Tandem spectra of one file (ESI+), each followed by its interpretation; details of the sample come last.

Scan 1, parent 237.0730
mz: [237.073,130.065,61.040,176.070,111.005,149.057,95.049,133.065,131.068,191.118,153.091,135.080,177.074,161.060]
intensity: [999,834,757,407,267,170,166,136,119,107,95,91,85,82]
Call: Tentative composition C10H14NaO5+. Some main peaks are unassigned, so the spectrum may be mixed. Retention 2.5 min.

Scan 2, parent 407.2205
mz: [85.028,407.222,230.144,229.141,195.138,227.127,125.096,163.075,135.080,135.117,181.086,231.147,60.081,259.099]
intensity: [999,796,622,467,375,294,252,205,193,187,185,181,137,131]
annotation: ["C4H5O2+","C18H35N2O6S+ precursor",null,null,"C12H19O2+","C12H19O4+","C8H13O+","C10H11O2+","C9H11O+","C10H15+","C10H13O3+",null,"C3H10N+","C12H19O4S+"]
Call: C18H35N2O6S+; most likely C18H34N2O6S as [M+H]+. No structure assigned. A better scan would help confirm this. Retention 2.5 min.
Structure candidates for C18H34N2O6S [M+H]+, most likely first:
- CCCCCC(CC(=O)OC(CC(=O)[O-])C[N+](C)(C)C)SCC(N)C(=O)O (in silico), p=15%
- other, p=85%

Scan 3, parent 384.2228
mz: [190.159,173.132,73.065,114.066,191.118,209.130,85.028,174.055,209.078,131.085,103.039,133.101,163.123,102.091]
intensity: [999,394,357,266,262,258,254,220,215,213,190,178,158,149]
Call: Low-mass fragments fit 173.132 C13H17+, 163.123 C10H15N2+, 133.101 C10H13+, 131.085 C10H11+, 114.066 C4H8N3O+, 103.039 C4H7O3+, 102.091 C5H12NO+, 85.028 C4H5O2+, 73.065 C4H9O+. Formula: undetermined. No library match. Retention 2.5 min.

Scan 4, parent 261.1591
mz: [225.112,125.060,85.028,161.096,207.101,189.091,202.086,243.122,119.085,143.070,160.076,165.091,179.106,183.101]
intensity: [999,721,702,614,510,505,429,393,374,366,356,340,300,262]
annotation: [null,"C7H9O2+","C4H5O2+","C11H13O+",null,"C12H13O2+ (C3H8N2 lost)","C12H12NO2+ (C3H9N lost)",null,"C9H11+",null,"C10H10NO+","C10H13O2+ (C5H8N2 lost)","C11H15O2+ (C4H6N2 lost)",null]
Call: Ion formula C15H21N2O2+; adduct and structure open. A better scan would help confirm this. Retention 2.5 min.

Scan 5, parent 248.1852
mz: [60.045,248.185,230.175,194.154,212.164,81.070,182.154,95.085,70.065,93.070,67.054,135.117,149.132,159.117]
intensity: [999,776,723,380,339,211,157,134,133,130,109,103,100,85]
annotation: ["C2H6NO+","C12H26NO4+ precursor","C12H24NO3+ (H2O lost)","C12H20NO+ (3 H2O lost)","C12H22NO2+ (2 H2O lost)","C6H9+","C11H20NO+ (CH6O3 lost)","C7H11+","C4H8N+","C7H9+","C5H7+","C10H15+","C11H17+ (CH9NO4 lost)","C12H15+ (H11NO4 lost)"]
Call: Tentatively the lipid SPB 12:1;O4 (C12H25NO4, [M+H]+). Retention 2.6 min.

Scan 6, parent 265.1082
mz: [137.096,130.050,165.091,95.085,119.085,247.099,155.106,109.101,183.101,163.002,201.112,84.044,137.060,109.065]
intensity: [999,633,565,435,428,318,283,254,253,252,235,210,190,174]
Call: Low-mass fragments fit 155.106 C9H15O2+, 137.096 C9H13O+, 119.085 C9H11+, 109.101 C8H13+, 109.065 C7H9O+, 95.085 C7H11+, 84.044 C4H6NO+. Formula: undetermined. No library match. Retention 2.6 min.

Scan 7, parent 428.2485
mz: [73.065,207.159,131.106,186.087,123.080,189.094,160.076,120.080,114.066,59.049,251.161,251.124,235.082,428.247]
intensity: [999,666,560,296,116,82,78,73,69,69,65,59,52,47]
annotation: ["C4H9O+","C10H23O4+","C7H15O2+",null,"C8H11O+",null,"C10H10NO+",null,null,"C3H7O+",null,null,"C9H15O7+","C18H38NO10+ precursor"]
Call: C18H38NO10+; most likely C18H34O10 as [M+NH4]+. No structure assigned. A better scan would help confirm this. Retention 2.6 min.

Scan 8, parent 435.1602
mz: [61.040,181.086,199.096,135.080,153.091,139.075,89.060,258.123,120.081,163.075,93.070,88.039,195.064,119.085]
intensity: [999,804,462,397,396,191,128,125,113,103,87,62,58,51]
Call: Ranked ion formulas (unconfirmed): C17H27N2O11+, score 0.77. Top candidate: [M+H]+ of C17H26N2O11. Under C17H27N2O11+: main product ions: 199.096 C10H15O4+, 195.064 C10H11O4+, 181.086 C10H13O3+, 163.075 C10H11O2+, 153.091 C9H13O2+, 139.075 C8H11O2+, 135.080 C9H11O+, 120.081 C8H10N+, 119.085 C9H11+, 93.070 C7H9+, 89.060 C4H9O2+, 88.039 C3H6NO2+. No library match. Retention 2.6 min.

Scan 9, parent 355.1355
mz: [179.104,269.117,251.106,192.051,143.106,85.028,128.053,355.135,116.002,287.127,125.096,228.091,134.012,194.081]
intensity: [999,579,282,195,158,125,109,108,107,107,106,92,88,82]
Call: Precursor loses C6H8O6 to 179.104. Low-mass fragments fit 143.106 C8H15O2+, 125.096 C8H13O+, 85.028 C4H5O2+. Formula: undetermined. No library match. Retention 2.6 min.

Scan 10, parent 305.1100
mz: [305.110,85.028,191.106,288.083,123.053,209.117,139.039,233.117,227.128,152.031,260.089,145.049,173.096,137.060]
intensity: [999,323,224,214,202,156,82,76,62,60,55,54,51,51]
annotation: ["C13H18N2NaO5+ precursor","C4H5O2+","C12H15O2+","C13H15NNaO5+ (NH3 lost)","C4H8N2NaO+","C12H17O3+ (CHN2NaO2 lost)","C7H7O3+",null,null,"C5H7NNaO3+","C12H15NNaO4+ (CH3NO lost)","C6H9O4+","C12H13O+","C8H9O2+"]
Call: C13H18N2NaO5+; most likely C13H18N2O5 as [M+Na]+. No structure assigned. Likely class: Carboxylic acids and derivatives. Retention 2.6 min.

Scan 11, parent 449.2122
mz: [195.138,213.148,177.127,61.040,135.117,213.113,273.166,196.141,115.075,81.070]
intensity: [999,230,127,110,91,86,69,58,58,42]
annotation: ["C12H19O2+","C12H21O3+","C12H17O+",null,"C10H15+","C11H17O4+",null,null,"C6H11O2+","C6H9+"]
Call: Tentative composition C19H33N2O10+. This ion alone may not settle the call. Retention 2.6 min.

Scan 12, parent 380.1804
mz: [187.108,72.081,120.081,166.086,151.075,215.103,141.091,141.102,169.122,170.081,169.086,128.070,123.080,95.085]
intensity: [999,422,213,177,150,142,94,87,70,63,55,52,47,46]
annotation: ["C8H15N2O3+","C4H10N+","C8H10N+","C9H12NO2+","C9H11O2+","C9H15N2O4+","C8H13O2+","C7H13N2O+","C10H17O2+","C8H12NO3+","C9H13O3+","C6H10NO2+","C8H11O+","C7H11+"]
Call: Tentatively Asp-Val-Phe, CC(C)C(NC(=O)C(N)CC(=O)O)C(=O)NC(Cc1ccccc1)C(=O)O or a related isomer (C18H25N3O6, [M+H]+). Retention 2.6 min.
Structure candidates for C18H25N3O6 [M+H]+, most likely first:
- Asp-Val-Phe, CC(C)C(NC(=O)C(N)CC(=O)O)C(=O)NC(Cc1ccccc1)C(=O)O, p=29%
- other, p=71%

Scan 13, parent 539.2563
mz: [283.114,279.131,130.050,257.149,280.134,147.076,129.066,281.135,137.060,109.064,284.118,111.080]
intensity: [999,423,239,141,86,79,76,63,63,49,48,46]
annotation: [null,"C12H20N2NaO4+","C5H8NO3+","C12H21N2O4+",null,"C5H11N2O3+","C5H9N2O2+",null,"C8H9O2+","C7H9O+",null,"C7H11O+"]
Call: C24H40N2NaO10+; most likely C24H40N2O10 as [M+Na]+. No structure assigned. Likely class: Carboxylic acids and derivatives. Retention 2.6 min.

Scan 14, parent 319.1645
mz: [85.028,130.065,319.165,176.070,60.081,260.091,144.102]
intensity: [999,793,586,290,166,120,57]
annotation: ["C4H5O2+ acylcarnitine marker","C9H8N+ indolylmethyl (quinolinium)","C17H23N2O4+ precursor","C10H10NO2+","C3H10N+ protonated trimethylamine","C14H14NO4+ (C3H9N lost)","C7H14NO2+"]
Call: [M+H]+ of C17H22N2O4, probably C[N+](C)(C)CC(CC(=O)[O-])OC(=O)Cc1c[nH]c2ccccc12. Retention 2.6 min.
Structure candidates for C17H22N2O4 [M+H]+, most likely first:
- C[N+](C)(C)CC(CC(=O)[O-])OC(=O)Cc1c[nH]c2ccccc12, p=72%
- other, p=28%

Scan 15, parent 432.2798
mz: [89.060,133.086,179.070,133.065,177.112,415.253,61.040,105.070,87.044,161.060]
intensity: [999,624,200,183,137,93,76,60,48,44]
annotation: ["C4H9O2+","C6H13O3+","C10H11O3+","C9H9O+","C8H17O4+","C18H39O10+ (NH3 lost)",null,"C8H9+","C4H7O2+","C10H9O2+"]
Call: [M+NH4]+ of C18H38O10, probably Nonaethylene glycol, OCCOCCOCCOCCOCCOCCOCCOCCOCCO. Likely class: Organooxygen compounds. Retention 2.6 min.
Structure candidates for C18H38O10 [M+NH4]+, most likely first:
- Nonaethylene glycol, OCCOCCOCCOCCOCCOCCOCCOCCOCCO, p=76%
- other, p=24%

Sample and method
Organism or sample type: Homo sapiens
MS platform: Q Exactive
Study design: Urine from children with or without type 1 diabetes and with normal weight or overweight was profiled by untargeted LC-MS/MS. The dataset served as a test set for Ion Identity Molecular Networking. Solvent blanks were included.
Method: C18 RP-UHPLC, positive mode, Q Exactive
Material: urine
Clinical group: no diabetes, overweight
Dataset: IIN - Seed Urine Data
